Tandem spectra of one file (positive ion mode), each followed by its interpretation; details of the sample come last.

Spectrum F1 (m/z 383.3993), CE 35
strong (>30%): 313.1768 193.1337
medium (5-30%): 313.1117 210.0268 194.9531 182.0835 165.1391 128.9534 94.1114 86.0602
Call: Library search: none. Formula: undetermined. Low-mass fragments fit 165.1391 C10H17N2+, 86.0602 C4H8NO+. Observed at 162 s.

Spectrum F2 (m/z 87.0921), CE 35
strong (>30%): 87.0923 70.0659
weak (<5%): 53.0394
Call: Likely formula C4H10N2 ([M+H]+, ion C4H11N2+). Observed at 138 s.
Chance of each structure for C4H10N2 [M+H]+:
2-methylprop-1-ene-1,1-diamine, CC(C)=C(N)N: 0.11
1-imino-2-methylpropan-2-amine, CC(C)(N)C=N: 0.04
but-3-ene-1,1-diamine, C=CCC(N)N: 0.04
2-(methylideneamino)propan-2-amine, C=NC(C)(C)N: 0.04
pyrrolidin-3-amine, NC1CCNC1: 0.03
none of these: 0.74
Peak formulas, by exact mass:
70.0659: C4H8N+ (loss of NH3)
87.0923: C4H11N2+ precursor

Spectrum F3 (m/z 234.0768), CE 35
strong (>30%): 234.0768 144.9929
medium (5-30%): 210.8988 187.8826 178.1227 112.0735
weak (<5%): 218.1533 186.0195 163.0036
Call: [M+Na]+ of C7H17NO4S; best candidate, uncertain: C[N+](C)(CCO)CCCS(=O)(=O)[O-]. Class: Organic sulfonic acids and derivatives. Observed at 136 s.
Chance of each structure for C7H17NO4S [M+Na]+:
C[N+](C)(CCO)CCCS(=O)(=O)[O-]: 0.54
none of these: 0.46
Peak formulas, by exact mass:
112.0735: C4H11NNaO+
144.9929: C3H6NaO3S+ (loss of C4H11NO)
234.0768: C7H17NNaO4S+ precursor

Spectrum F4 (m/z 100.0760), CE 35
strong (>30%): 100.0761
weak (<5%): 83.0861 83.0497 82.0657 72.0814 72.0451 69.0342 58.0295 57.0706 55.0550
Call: Likely formula C5H9NO ([M+H]+, ion C5H10NO+). Observed at 132 s.
Chance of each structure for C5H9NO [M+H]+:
Butyl isocyanate, CCCCN=C=O: 0.16
4-ethylazetidin-2-one, CCC1CC(=O)N1: 0.07
none of these: 0.77
Peak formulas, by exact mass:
55.0550: C4H7+ (loss of CH3NO)
57.0706: C4H9+ (loss of HNCO)
58.0295: C2H4NO+ (loss of C3H6)
69.0342: C4H5O+ (loss of CH5N)
72.0451: C3H6NO+ (loss of C2H4)
72.0814: C4H10N+ (loss of CO)
82.0657: C5H8N+ (loss of H2O)
83.0497: C5H7O+ (loss of NH3)
100.0761: C5H10NO+ precursor

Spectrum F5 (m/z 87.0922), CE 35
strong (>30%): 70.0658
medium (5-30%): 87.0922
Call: Likely formula C4H10N2 ([M+H]+, ion C4H11N2+). Observed at 163 s.
Chance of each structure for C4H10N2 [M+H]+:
2-methylprop-1-ene-1,1-diamine, CC(C)=C(N)N: 0.11
1-imino-2-methylpropan-2-amine, CC(C)(N)C=N: 0.04
but-3-ene-1,1-diamine, C=CCC(N)N: 0.04
2-(methylideneamino)propan-2-amine, C=NC(C)(C)N: 0.04
pyrrolidin-3-amine, NC1CCNC1: 0.03
none of these: 0.74
Peak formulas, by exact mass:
70.0658: C4H8N+ (loss of NH3)
87.0922: C4H11N2+ precursor

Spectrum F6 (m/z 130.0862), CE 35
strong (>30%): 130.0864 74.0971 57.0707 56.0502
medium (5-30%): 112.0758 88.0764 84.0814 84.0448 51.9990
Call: Likely formula C6H11NO2 ([M+H]+, ion C6H12NO2+). Observed at 128 s.
Chance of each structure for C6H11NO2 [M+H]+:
2-iminohexanoic acid, CCCCC(=N)C(=O)O: 0.07
2-imino-3-methylpentanoic acid, CCC(C)C(=N)C(=O)O: 0.07
N-(2-methylpropyl)-2-oxoacetamide, CC(C)CNC(=O)C=O: 0.06
none of these: 0.80
Peak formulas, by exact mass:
56.0502: C3H6N+ (loss of C3H6O2)
57.0707: C4H9+ (loss of C2H3NO2)
74.0971: C4H12N+ (loss of C2O2)
84.0448: C4H6NO+ (loss of C2H6O)
84.0814: C5H10N+ (loss of CH2O2)
88.0764: C4H10NO+ (loss of C2H2O)
112.0758: C6H10NO+ (loss of H2O)
130.0864: C6H12NO2+ precursor

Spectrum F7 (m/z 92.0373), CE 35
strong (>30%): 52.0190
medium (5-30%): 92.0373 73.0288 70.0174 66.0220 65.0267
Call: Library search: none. Formula: undetermined. Precursor loses HCN to 65.0267. Observed at 140 s.

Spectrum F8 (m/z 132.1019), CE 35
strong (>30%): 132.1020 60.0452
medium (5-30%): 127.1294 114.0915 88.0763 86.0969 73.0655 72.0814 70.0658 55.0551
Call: Likely formula C6H13NO2 ([M+H]+, ion C6H14NO2+). Observed at 166 s.
Peak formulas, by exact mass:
55.0551: C4H7+ (loss of C2H7NO2)
60.0452: C2H6NO+ (loss of C4H8O)
70.0658: C4H8N+ (loss of C2H6O2)
72.0814: C4H10N+ (loss of C2H4O2)
73.0655: C4H9O+ (loss of C2H5NO)
86.0969: C5H12N+ (loss of CH2O2)
88.0763: C4H10NO+ (loss of C2H4O)
114.0915: C6H12NO+ (loss of H2O)
132.1020: C6H14NO2+ precursor

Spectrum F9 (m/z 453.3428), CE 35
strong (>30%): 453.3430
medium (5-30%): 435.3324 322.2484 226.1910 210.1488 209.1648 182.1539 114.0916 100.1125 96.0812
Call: Ion formula C24H45N4O4+; adduct and structure open. Class: Lactams. Observed at 139 s.
Peak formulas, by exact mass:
96.0812: C6H10N+
100.1125: C6H14N+
114.0916: C6H12NO+
182.1539: C11H20NO+
209.1648: C12H21N2O+
210.1488: C12H20NO2+
226.1910: C12H24N3O+
453.3430: C24H45N4O4+ precursor

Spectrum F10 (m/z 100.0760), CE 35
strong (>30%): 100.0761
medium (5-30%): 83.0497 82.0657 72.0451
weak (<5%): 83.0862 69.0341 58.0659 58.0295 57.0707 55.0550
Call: Likely formula C5H9NO ([M+H]+, ion C5H10NO+). Observed at 156 s.
Chance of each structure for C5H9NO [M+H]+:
Butyl isocyanate, CCCCN=C=O: 0.16
4-ethylazetidin-2-one, CCC1CC(=O)N1: 0.07
none of these: 0.77
Peak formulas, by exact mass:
55.0550: C4H7+ (loss of CH3NO)
57.0707: C4H9+ (loss of HNCO)
58.0295: C2H4NO+ (loss of C3H6)
58.0659: C3H8N+ (loss of C2H2O)
69.0341: C4H5O+ (loss of CH5N)
72.0451: C3H6NO+ (loss of C2H4)
82.0657: C5H8N+ (loss of H2O)
83.0497: C5H7O+ (loss of NH3)
100.0761: C5H10NO+ precursor

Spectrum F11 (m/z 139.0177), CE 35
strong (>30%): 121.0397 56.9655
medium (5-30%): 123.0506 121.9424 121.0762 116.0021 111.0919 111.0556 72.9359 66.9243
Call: Likely calcium adduct ion: CaC4H7N2O+. A better scan would help confirm this. Observed at 160 s.

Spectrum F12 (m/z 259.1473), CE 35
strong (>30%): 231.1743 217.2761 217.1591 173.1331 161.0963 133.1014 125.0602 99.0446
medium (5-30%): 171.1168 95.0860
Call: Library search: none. Formula: undetermined. Low-mass fragments fit 171.1168 C13H15+, 133.1014 C10H13+, 125.0602 C7H9O2+, 99.0446 C5H7O2+, 95.0860 C7H11+. Observed at 126 s.

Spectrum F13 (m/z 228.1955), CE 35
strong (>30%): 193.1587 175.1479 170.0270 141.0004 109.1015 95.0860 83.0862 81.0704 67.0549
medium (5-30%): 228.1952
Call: Likely formula C13H25NO2 ([M+H]+, ion C13H26NO2+). The spectrum may be mixed. Observed at 159 s.
Chance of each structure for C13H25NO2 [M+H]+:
13-aminotridec-8-enoic acid, NCCCCC=CCCCCCCC(=O)O: 0.33
none of these: 0.67
Peak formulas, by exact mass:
67.0549: C5H7+
81.0704: C6H9+
83.0862: C6H11+
95.0860: C7H11+
109.1015: C8H13+
175.1479: C13H19+ (loss of 2 H2O + NH3)
193.1587: C13H21O+ (loss of H2O + NH3)
228.1952: C13H26NO2+ precursor

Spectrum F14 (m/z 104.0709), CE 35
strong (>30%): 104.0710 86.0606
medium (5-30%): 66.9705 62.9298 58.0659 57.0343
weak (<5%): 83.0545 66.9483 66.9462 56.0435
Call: Likely 3-aminoisobutanoic acid, CC(CN)C(=O)O (C4H9NO2, [M+H]+). Observed at 162 s.
Chance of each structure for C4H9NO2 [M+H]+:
3-aminoisobutanoic acid, CC(CN)C(=O)O: 0.79
none of these: 0.21
Peak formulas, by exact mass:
57.0343: C3H5O+ (loss of CH5NO)
58.0659: C3H8N+ (loss of CH2O2)
86.0606: C4H8NO+ (loss of H2O)
104.0710: C4H10NO2+ precursor

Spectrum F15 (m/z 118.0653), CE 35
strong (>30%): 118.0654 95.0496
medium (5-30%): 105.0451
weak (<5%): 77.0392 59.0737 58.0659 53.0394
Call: Ion formula probably C8H8N+. Observed at 166 s.

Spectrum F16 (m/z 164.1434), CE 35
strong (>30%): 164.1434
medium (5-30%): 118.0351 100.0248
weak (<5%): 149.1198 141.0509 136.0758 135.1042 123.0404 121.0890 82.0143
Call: Ion formula probably C11H18N+. This spectrum alone may not be enough to confirm it. Observed at 129 s.

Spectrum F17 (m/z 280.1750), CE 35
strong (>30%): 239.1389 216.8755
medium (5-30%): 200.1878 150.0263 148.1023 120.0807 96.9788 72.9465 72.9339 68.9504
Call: Ion formula probably C12H26NO6+. A better scan would help confirm this. Much of the strong signal is not assigned to this ion. Observed at 156 s.

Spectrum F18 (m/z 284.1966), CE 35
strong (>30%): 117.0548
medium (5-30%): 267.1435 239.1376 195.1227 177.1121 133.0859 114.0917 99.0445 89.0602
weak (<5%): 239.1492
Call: Ion formula probably C14H26N3O3+. A better scan would help confirm this. Observed at 130 s.
Peak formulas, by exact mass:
99.0445: C5H7O2+
114.0917: C6H12NO+
117.0548: C5H9O3+

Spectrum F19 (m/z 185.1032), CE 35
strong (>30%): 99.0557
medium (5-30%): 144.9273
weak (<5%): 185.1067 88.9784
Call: Ion formula probably C7H13N4O2+. Observed at 161 s.
Chance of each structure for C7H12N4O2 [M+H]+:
1-[(2-oxoimidazolidin-1-yl)methyl]imidazolidin-2-one, O=C1NCCN1CN1CCNC1=O: 0.13
none of these: 0.87
Peak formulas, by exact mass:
99.0557: C4H7N2O+ (loss of C3H6N2O)

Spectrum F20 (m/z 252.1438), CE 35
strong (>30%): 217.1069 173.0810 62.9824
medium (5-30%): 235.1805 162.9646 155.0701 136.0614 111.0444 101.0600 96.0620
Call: Ion formula C10H22NO6+; adduct and structure open. Observed at 158 s.
Peak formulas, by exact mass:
101.0600: C5H9O2+
111.0444: C6H7O2+
155.0701: C8H11O3+ (loss of C2H11NO3)
173.0810: C8H13O4+ (loss of C2H9NO2)
217.1069: C10H17O5+ (loss of H2O + NH3)

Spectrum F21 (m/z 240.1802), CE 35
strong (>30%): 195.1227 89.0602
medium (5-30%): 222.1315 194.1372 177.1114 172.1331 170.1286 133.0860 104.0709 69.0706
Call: Likely 3,6,9,12-Tetraoxatetradecan-1-ol, CCOCCOCCOCCOCCO (C10H22O5, [M+NH4]+). Class: Organooxygen compounds. A better scan would help confirm this. Observed at 139 s.
Chance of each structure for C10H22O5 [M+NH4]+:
3,6,9,12-Tetraoxatetradecan-1-ol, CCOCCOCCOCCOCCO: 0.72
none of these: 0.28
Peak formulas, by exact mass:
69.0706: C5H9+
89.0602: C4H9O2+
172.1331: C9H18NO2+ (loss of CH8O3)
195.1227: C8H19O5+ (loss of C2H7N)

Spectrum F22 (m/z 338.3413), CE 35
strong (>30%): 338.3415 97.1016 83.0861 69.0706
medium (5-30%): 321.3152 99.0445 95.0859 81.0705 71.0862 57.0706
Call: Probably FA 22:1 amide, C22H43NO, as [M+H]+. Observed at 157 s.
Peak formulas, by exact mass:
57.0706: C4H9+
69.0706: C5H9+
71.0862: C5H11+
81.0705: C6H9+
83.0861: C6H11+
95.0859: C7H11+
97.1016: C7H13+
321.3152: C22H41O+ (loss of NH3)
338.3415: C22H44NO+ precursor

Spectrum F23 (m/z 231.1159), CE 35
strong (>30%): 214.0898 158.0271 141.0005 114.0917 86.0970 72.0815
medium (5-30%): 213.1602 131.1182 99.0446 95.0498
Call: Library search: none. Formula: undetermined. Precursor loses NH3 to 214.0898. Low-mass fragments fit 131.1182 C6H15N2O+, 114.0917 C6H12NO+, 99.0446 C5H7O2+, 95.0498 C6H7O+, 86.0970 C5H12N+. Observed at 145 s.

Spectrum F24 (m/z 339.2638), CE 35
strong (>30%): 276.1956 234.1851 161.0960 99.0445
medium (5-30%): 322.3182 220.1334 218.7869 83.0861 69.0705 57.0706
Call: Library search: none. Formula: undetermined. Low-mass fragments fit 161.0960 C11H13O+, 99.0445 C5H7O2+, 83.0861 C6H11+, 69.0705 C5H9+. Observed at 149 s.

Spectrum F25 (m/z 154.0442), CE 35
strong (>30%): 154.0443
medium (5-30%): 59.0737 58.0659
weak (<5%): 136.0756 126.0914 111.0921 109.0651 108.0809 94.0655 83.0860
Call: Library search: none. Formula: undetermined. Low-mass fragments fit 109.0651 C7H9O+, 94.0655 C6H8N+. Observed at 160 s.

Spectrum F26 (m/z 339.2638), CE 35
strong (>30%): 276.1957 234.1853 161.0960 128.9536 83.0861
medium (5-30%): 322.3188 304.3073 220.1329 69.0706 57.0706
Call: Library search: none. Formula candidates: C19H35N2O3+ 0.47. Low-mass fragments fit 83.0861 C6H11+. Observed at 162 s.

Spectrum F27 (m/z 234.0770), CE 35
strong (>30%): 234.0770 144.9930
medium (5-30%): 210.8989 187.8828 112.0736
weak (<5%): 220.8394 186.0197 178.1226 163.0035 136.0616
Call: [M+Na]+ of C7H17NO4S; best candidate, uncertain: C[N+](C)(CCO)CCCS(=O)(=O)[O-]. Class: Organic sulfonic acids and derivatives. Observed at 148 s.
Chance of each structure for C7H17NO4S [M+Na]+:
C[N+](C)(CCO)CCCS(=O)(=O)[O-]: 0.54
none of these: 0.46
Peak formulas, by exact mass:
112.0736: C4H11NNaO+
136.0616: C4H10NO4+ (loss of C3H7NaS)
144.9930: C3H6NaO3S+ (loss of C4H11NO)
163.0035: C3H8NaO4S+ (loss of C4H9N)
234.0770: C7H17NNaO4S+ precursor

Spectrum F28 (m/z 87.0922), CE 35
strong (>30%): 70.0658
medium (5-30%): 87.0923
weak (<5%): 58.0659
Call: Likely formula C4H10N2 ([M+H]+, ion C4H11N2+). Observed at 126 s.
Chance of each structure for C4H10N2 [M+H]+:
2-methylprop-1-ene-1,1-diamine, CC(C)=C(N)N: 0.11
1-imino-2-methylpropan-2-amine, CC(C)(N)C=N: 0.04
but-3-ene-1,1-diamine, C=CCC(N)N: 0.04
2-(methylideneamino)propan-2-amine, C=NC(C)(C)N: 0.04
pyrrolidin-3-amine, NC1CCNC1: 0.03
none of these: 0.74
Peak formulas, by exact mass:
70.0658: C4H8N+ (loss of NH3)
87.0923: C4H11N2+ precursor

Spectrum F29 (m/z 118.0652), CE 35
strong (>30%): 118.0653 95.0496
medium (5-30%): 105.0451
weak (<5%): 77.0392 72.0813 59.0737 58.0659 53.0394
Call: Ion formula probably C8H8N+. Observed at 143 s.

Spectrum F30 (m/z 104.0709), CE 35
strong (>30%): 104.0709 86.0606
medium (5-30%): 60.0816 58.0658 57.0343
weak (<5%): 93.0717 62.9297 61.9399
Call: Likely 3-aminoisobutanoic acid, CC(CN)C(=O)O (C4H9NO2, [M+H]+). Observed at 133 s.
Chance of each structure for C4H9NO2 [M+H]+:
3-aminoisobutanoic acid, CC(CN)C(=O)O: 0.80
none of these: 0.20
Peak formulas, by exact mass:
57.0343: C3H5O+ (loss of CH5NO)
58.0658: C3H8N+ (loss of CH2O2)
60.0816: C3H10N+ (loss of CO2)
86.0606: C4H8NO+ (loss of H2O)
104.0709: C4H10NO2+ precursor

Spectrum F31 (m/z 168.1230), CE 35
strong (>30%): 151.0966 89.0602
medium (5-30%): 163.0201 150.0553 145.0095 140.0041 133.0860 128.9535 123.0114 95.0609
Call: Likely Triethylene glycol, OCCOCCOCCO (C6H14O4, [M+NH4]+). Observed at 152 s.
Chance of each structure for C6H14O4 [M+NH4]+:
Triethylene glycol, OCCOCCOCCO: 0.73
none of these: 0.27
Peak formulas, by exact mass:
89.0602: C4H9O2+ (loss of C2H9NO2)
133.0860: C6H13O3+ (loss of H2O + NH3)
151.0966: C6H15O4+ (loss of NH3)

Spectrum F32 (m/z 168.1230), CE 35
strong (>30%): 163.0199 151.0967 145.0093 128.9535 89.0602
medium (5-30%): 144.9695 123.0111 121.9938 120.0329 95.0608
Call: Likely Triethylene glycol, OCCOCCOCCO (C6H14O4, [M+NH4]+). Observed at 165 s.

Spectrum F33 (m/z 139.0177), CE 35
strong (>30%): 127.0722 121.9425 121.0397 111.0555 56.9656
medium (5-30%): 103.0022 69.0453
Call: Likely calcium adduct ion: CaC4H7N2O+. A better scan would help confirm this. Observed at 136 s.

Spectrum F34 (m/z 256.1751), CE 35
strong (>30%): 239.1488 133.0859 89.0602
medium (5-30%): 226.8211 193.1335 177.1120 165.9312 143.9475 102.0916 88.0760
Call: Likely pentaethylene glycol, OCCOCCOCCOCCOCCO (C10H22O6, [M+NH4]+). Class: Organooxygen compounds. Observed at 132 s.
Chance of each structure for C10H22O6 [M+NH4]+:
pentaethylene glycol, OCCOCCOCCOCCOCCO: 0.88
none of these: 0.12
Peak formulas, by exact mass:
89.0602: C4H9O2+
133.0859: C6H13O3+
177.1120: C8H17O4+ (loss of C2H9NO2)
239.1488: C10H23O6+ (loss of NH3)

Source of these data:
Mass spectrometer: Q Exactive
Preparation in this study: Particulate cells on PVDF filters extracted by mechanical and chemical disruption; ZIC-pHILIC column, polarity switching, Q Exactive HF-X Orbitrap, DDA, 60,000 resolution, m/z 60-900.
Dose: 90 nM
Setting: Puget Sound seawater, 8 m depth, summer
Material: marine particulate matter on filter
Method: HILIC positive mode DDA
Time: 24 hours
Treatment: 13C7,15N-labelled homarine
Latitude and longitude as deposited: 48.15 N, 123.01 W
Project: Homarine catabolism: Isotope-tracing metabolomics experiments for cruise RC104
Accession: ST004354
